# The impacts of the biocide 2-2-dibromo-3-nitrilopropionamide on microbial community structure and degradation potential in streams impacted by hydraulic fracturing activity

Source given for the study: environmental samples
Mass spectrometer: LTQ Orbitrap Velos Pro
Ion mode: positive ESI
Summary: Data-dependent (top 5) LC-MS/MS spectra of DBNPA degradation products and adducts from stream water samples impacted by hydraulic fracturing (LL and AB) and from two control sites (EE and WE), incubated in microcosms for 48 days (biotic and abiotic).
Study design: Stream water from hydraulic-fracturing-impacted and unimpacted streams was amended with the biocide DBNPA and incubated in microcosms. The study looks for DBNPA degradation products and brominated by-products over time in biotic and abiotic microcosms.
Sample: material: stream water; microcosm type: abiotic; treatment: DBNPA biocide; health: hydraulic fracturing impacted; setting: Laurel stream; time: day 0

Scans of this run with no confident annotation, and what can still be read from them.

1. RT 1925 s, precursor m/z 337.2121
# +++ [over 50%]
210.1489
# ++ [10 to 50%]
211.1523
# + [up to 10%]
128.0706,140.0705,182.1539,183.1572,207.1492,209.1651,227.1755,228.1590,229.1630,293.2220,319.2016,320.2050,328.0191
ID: Best ion formula, uncertain: C18H29N2O4+.

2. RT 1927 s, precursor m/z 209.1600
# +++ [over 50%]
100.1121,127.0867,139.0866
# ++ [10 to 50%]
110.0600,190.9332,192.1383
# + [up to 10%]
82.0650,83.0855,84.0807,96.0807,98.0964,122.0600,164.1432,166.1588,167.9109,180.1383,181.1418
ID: No annotation.

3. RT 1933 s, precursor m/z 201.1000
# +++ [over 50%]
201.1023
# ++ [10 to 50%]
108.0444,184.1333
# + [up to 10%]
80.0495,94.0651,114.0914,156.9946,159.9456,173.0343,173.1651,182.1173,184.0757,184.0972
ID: C12H13N2O+; most likely C12H12N2O as [M+H]+. No structure assigned.
Candidates for C12H12N2O [M+H]+, with the chance of each: 4,4`-Oxydianiline, Nc1ccc(Oc2ccc(N)cc2)cc1 (12%); something else (88%)
